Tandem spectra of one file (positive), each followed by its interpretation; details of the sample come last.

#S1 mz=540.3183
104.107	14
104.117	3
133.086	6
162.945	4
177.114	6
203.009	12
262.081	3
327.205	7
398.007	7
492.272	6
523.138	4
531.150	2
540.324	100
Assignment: Fragments with one fitting formula: 133.086 C6H13O3+, 104.117 C4H14N3+, 104.107 C5H14NO+. Formula: undetermined. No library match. Elutes at 2.0 min.

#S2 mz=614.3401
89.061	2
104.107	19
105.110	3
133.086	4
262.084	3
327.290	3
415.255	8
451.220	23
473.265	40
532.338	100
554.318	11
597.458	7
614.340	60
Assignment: Precursor loses C2H4O2 to 554.318. Fragments with one fitting formula: 104.107 C5H14NO+. Formula: undetermined. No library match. Elutes at 2.0 min.

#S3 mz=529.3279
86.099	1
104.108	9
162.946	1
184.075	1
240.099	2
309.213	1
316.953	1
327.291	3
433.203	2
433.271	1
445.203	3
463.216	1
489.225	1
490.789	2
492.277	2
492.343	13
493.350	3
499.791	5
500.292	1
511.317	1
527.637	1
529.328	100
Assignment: Precursor loses HCl to 493.350. Fragments with one fitting formula: 104.108 C5H14NO+. Formula: undetermined. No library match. Elutes at 2.0 min.

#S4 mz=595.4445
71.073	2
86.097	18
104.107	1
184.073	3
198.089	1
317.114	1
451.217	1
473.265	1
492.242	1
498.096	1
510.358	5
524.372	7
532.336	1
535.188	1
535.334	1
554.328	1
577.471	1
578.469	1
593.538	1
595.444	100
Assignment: Fragments with one fitting formula: 104.107 C5H14NO+, 86.097 C5H12N+. Formula: undetermined. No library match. Elutes at 2.1 min.

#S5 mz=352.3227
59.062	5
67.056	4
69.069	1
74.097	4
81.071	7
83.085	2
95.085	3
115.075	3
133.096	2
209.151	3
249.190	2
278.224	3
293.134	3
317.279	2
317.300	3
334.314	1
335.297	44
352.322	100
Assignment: Composition C22H42NO2+; not identified further. This scan alone may not settle the call. Elutes at 2.2 min.

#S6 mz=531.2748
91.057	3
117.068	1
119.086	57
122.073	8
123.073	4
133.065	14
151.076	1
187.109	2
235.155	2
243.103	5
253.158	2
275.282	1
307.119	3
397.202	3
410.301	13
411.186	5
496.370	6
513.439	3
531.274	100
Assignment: Ion formula probably C33H39O6+. Another ion of the same compound would help confirm this. Elutes at 2.2 min.
Peak assignments: m/z 119.086 C9H11+; m/z 122.073 C8H10O+•; m/z 133.065 C9H9O+; m/z 235.155 C11H23O5+; m/z 243.103 C15H15O3+; m/z 253.158 C18H21O+; m/z 307.119 C16H19O6+; m/z 397.202 C24H29O5+; m/z 531.274 C33H39O6+ precursor

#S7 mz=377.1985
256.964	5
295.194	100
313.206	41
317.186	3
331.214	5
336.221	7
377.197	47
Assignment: Ranked ion formulas (unconfirmed): C20H30N2O3P+ (score 0.09, explains 75%). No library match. Elutes at 2.2 min.

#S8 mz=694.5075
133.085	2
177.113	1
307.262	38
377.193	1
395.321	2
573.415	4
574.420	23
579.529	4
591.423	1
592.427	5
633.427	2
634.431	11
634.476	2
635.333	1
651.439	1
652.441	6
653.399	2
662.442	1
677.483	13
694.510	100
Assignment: Ion formula probably C34H73NNaO11+. Another ion of the same compound would help confirm this. Elutes at 2.3 min.
Peak assignments: m/z 133.085 C6H13O3+; m/z 677.483 C34H70NaO11+ (loss of NH3); m/z 694.510 C34H73NNaO11+ precursor

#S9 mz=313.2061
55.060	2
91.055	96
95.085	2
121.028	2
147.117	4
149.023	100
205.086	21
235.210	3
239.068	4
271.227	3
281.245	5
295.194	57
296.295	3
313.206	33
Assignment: Precursor loses H2O to 295.194. Fragments with one fitting formula: 91.055 C7H7+. Formula: undetermined. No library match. Elutes at 2.3 min.

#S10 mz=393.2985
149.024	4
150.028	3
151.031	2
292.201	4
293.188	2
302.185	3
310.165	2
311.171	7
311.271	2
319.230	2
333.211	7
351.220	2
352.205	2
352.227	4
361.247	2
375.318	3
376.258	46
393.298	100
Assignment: Ion formula probably C22H42NaO4+. Another ion of the same compound would help confirm this. Elutes at 2.3 min.

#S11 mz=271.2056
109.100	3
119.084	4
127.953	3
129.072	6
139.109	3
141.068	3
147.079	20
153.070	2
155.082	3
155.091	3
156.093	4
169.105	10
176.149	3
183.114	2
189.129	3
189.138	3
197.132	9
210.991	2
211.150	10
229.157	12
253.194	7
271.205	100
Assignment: Precursor loses H2O to 253.194, C3H6 to 229.157. Formula: undetermined. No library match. Elutes at 2.3 min.

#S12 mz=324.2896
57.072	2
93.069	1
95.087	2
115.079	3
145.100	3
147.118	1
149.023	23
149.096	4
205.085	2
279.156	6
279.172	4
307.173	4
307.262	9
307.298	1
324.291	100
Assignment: Ion formula probably C20H38NO2+. This scan alone may not settle the call. Elutes at 2.3 min.

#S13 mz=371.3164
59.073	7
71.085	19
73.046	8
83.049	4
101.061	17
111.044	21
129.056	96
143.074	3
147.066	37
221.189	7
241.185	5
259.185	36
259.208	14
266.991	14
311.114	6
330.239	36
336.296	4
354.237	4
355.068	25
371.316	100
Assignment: Composition C22H43O4+; not identified further. This scan alone may not settle the call. Elutes at 2.3 min.

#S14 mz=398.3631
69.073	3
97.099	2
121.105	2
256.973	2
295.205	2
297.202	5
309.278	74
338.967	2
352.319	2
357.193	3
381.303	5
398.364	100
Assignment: Ranked ion formulas (unconfirmed): C24H48NO3+ (score 0.66, explains 44%). The first would be C24H47NO3 as [M+H]+. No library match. Elutes at 2.3 min.

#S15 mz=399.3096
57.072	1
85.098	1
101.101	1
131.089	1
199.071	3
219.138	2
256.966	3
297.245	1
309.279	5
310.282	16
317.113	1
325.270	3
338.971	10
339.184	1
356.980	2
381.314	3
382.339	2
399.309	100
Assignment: Composition C21H44NaO5+; not identified further. Another ion of the same compound would help confirm this. Elutes at 2.3 min.

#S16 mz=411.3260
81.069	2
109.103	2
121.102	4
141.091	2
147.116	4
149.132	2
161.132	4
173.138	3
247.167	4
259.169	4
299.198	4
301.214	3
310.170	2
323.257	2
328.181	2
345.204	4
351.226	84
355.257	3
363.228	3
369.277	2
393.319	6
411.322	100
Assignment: Ion formula probably C28H43O2+. Elutes at 2.3 min.

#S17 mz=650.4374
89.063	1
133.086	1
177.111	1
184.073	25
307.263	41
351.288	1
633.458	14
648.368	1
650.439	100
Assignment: Ion formula probably C33H65NO9P+. Likely class: Glycerophospholipids. This scan alone may not settle the call. Elutes at 2.3 min.
Peak assignments: m/z 184.073 C5H15NO4P+; m/z 307.263 C20H35O2+; m/z 650.439 C33H65NO9P+ precursor

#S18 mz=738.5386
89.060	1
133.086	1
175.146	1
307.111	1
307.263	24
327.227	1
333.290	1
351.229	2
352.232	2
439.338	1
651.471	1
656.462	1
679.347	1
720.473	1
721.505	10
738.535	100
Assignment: Ion formula probably C36H77NNaO12+. Another ion of the same compound would help confirm this. Elutes at 2.3 min.
Peak assignments: m/z 89.060 C4H9O2+; m/z 133.086 C6H13O3+; m/z 307.263 C20H35O2+; m/z 352.232 C16H34NO7+; m/z 651.471 C34H67O11+ (loss of C2H10NNaO); m/z 721.505 C36H74NaO12+ (loss of NH3); m/z 738.535 C36H77NNaO12+ precursor

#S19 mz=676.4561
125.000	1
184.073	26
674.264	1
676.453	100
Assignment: Ion C35H67NO9P+, likely [M+H]+ of C35H66NO9P; structure open. Elutes at 2.4 min.
Peak assignments: m/z 184.073 C5H15NO4P+; m/z 676.453 C35H67NO9P+ precursor

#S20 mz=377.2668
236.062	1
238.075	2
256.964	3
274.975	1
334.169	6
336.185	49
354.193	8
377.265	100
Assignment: Composition C21H38NaO4+; not identified further. Another ion of the same compound would help confirm this. Elutes at 2.4 min.

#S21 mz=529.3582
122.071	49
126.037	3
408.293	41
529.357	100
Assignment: Ion C30H49N4O2S+, likely [M]+ of C30H49N4O2S; structure open. Likely class: Diazines. Elutes at 2.5 min.
Peak assignments: m/z 122.071 C6H8N3+; m/z 126.037 C6H8NS+; m/z 408.293 C24H42NO2S+; m/z 529.357 C30H49N4O2S+ precursor
Candidates for C30H49N4O2S [M]+, with the chance of each: CCCCCCCCC=CCCCCCCCC(=O)OCCc1sc[n+](Cc2cnc(C)nc2N)c1C (in silico) 14%; other 86%

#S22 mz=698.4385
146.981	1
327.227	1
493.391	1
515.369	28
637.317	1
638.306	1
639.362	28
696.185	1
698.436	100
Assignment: Ion formula probably C35H66NNaO9P+. Elutes at 2.5 min.
Peak assignments: m/z 639.362 C32H57NaO9P+ (loss of C3H9N); m/z 698.436 C35H66NNaO9P+ precursor

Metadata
Run details: method: QTOF positive mode; run type: pooled QC
Data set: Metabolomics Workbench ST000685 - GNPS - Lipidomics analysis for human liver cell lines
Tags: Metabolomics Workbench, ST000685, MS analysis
